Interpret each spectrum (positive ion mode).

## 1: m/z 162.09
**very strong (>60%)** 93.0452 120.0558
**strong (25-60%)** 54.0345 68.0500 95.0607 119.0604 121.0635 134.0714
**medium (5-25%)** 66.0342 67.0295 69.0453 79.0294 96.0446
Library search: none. Formula: undetermined. By mass alone: 134.0714 C7H8N3+, 120.0558 C6H6N3+, 119.0604 C7H7N2+, 96.0446 C5H6NO+, 95.0607 C5H7N2+, 93.0452 C5H5N2+, 68.0500 C4H6N+, 66.0342 C4H4N+. Eluted at 5 s.

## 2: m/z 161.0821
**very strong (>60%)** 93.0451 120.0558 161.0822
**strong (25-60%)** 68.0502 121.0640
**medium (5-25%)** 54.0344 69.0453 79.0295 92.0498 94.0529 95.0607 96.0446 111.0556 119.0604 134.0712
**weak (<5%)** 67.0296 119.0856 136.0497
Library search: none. Formula: undetermined. By mass alone: 134.0712 C7H8N3+, 120.0558 C6H6N3+, 119.0856 C9H11+, 119.0604 C7H7N2+, 96.0446 C5H6NO+, 93.0451 C5H5N2+, 92.0498 C6H6N+, 79.0295 C4H3N2+, 69.0453 C3H5N2+, 67.0296 C3H3N2+, 54.0344 C3H4N+. Eluted at 11 s.

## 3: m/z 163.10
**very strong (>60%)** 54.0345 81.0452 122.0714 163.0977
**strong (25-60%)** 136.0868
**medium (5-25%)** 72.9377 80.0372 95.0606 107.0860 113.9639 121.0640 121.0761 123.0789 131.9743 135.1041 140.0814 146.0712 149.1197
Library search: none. Formula: undetermined. By mass alone: 107.0860 C8H11+, 95.0606 C5H7N2+, 81.0452 C4H5N2+. Eluted at 49 s.

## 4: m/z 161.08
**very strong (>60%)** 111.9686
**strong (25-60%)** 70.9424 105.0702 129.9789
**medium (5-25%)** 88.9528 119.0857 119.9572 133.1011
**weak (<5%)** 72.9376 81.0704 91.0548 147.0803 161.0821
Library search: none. Formula: undetermined. Eluted at 50 s.

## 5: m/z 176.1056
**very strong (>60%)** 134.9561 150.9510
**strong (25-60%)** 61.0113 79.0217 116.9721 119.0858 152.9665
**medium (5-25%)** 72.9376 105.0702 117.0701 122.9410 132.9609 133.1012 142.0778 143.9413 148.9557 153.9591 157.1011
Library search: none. Formula: undetermined. By mass alone: 119.0858 C9H11+, 117.0701 C9H9+, 105.0702 C8H9+. Eluted at 50 s.

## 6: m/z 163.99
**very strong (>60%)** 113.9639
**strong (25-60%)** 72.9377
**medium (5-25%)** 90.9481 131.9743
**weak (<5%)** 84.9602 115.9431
Reads as inorganic or metal-containing ion. Confidence 0.80. Eluted at 50 s.

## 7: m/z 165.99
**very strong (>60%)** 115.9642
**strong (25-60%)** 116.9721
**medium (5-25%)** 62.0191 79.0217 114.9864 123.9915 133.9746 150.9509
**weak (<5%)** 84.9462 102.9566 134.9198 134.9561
Reads as inorganic or metal-containing ion. Confidence 0.80. Eluted at 50 s.

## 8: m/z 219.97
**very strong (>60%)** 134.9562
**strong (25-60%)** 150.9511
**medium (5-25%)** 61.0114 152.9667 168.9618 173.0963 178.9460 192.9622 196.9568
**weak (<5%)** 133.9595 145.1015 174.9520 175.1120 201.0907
Reads as inorganic or metal-containing ion. Confidence 0.80. Eluted at 51 s.

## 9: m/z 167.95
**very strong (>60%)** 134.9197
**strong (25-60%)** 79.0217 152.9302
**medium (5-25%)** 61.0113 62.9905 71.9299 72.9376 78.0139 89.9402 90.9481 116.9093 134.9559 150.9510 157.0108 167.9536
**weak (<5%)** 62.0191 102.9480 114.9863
Reads as inorganic or metal-containing ion. Confidence 0.80. Eluted at 54 s.

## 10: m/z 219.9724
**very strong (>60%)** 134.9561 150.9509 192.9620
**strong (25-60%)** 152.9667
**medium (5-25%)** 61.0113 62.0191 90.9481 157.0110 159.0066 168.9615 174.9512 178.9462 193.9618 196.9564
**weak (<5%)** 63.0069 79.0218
Reads as inorganic or metal-containing ion. Confidence 0.80. Eluted at 54 s.

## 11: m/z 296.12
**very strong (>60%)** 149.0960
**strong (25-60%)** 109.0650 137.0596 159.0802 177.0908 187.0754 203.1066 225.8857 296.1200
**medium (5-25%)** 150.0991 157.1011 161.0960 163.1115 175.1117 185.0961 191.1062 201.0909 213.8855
Ion formula probably C15H19O6+. The selected precursor is its M+1 isotope peak. Confidence 0.56. Eluted at 54 s.

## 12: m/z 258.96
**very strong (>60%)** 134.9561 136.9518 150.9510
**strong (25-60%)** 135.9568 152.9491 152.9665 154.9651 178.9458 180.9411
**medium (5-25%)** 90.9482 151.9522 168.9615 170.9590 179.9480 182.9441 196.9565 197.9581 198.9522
Reads as inorganic or metal-containing ion. Confidence 0.80. Eluted at 54 s.

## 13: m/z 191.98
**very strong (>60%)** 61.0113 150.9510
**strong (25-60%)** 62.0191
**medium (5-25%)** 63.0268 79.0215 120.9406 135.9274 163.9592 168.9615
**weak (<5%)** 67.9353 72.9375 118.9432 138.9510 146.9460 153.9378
Reads as inorganic or metal-containing ion. Confidence 0.80. Eluted at 55 s.

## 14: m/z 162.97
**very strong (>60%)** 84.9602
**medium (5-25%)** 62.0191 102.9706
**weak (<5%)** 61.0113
Reads as inorganic or metal-containing ion. Confidence 0.80. Eluted at 55 s.

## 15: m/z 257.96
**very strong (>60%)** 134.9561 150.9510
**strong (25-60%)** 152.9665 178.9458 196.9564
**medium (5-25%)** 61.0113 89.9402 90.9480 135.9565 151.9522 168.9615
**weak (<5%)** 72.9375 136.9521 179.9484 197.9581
Reads as inorganic or metal-containing ion. Confidence 0.80. Eluted at 55 s.

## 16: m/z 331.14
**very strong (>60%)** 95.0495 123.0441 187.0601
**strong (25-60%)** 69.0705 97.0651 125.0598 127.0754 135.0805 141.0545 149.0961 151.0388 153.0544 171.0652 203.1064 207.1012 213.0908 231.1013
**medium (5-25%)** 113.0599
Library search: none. Formula: undetermined. By mass alone: 153.0544 C8H9O3+, 149.0961 C10H13O+, 141.0545 C7H9O3+, 135.0805 C9H11O+, 127.0754 C7H11O2+, 125.0598 C7H9O2+, 123.0441 C7H7O2+, 113.0599 C6H9O2+, 97.0651 C6H9O+, 95.0495 C6H7O+, 69.0705 C5H9+. Eluted at 56 s.

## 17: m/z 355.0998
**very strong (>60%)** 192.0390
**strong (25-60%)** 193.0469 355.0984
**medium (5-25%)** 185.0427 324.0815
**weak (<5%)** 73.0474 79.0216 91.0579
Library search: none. Formula: undetermined. Eluted at 56 s.

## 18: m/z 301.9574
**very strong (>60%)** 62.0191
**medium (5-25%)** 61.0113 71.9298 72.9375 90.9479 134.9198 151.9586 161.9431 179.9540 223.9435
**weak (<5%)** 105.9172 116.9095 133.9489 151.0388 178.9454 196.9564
Reads as inorganic or metal-containing ion. Confidence 0.80. Eluted at 56 s.

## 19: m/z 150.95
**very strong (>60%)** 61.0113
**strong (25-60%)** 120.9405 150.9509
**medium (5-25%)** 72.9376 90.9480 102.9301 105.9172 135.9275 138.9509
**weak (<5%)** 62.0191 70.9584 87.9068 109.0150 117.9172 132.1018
Reads as inorganic or metal-containing ion. Confidence 0.80. Eluted at 56 s.

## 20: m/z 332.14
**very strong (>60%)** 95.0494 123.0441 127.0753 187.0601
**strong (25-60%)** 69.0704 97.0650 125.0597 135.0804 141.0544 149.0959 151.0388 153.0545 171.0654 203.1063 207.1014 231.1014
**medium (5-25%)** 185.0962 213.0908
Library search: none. Formula: undetermined. By mass alone: 149.0959 C10H13O+, 135.0804 C9H11O+, 127.0753 C7H11O2+, 125.0597 C7H9O2+, 123.0441 C7H7O2+, 97.0650 C6H9O+, 95.0494 C6H7O+, 69.0704 C5H9+. Eluted at 57 s.

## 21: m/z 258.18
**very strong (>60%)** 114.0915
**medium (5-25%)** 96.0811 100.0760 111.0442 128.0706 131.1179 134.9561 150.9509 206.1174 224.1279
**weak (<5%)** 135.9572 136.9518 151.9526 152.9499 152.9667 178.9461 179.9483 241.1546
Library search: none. Formula: undetermined. By mass alone: 131.1179 C6H15N2O+, 128.0706 C6H10NO2+, 114.0915 C6H12NO+, 111.0442 C6H7O2+, 100.0760 C5H10NO+, 96.0811 C6H10N+. Eluted at 57 s.

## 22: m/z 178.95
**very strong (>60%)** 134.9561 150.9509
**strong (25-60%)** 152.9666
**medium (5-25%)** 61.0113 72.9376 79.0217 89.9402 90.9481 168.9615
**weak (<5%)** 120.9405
Reads as inorganic or metal-containing ion. Confidence 0.80. Eluted at 57 s.

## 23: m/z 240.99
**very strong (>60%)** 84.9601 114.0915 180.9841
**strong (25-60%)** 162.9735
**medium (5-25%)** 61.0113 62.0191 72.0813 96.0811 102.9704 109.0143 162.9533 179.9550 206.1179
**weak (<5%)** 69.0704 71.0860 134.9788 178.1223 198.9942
Reads as inorganic or metal-containing ion. This scan alone may not settle the call. Confidence 0.78. Eluted at 57 s.

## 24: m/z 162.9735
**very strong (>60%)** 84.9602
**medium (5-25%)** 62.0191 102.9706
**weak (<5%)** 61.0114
Reads as inorganic or metal-containing ion. Confidence 0.80. Eluted at 58 s.

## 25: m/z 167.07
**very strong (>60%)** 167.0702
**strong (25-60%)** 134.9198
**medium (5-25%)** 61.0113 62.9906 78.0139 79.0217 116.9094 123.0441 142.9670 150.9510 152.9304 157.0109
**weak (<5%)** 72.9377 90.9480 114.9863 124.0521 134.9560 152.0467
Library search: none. Formula: undetermined. By mass alone: 123.0441 C7H7O2+. Eluted at 58 s.

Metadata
Species: Euphorbiaceae
MS platform: Q-Exactive Plus
Preparation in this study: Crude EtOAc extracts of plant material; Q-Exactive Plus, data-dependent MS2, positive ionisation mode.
Extract: ethyl acetate
Material: plant crude extract
Setting: New Caledonia
Method: Q-Exactive Plus, ddMS2, positive mode
Study: New Caledonian Euphorbiaceae part1
Keywords: euphorbiaceae, new-caledonia
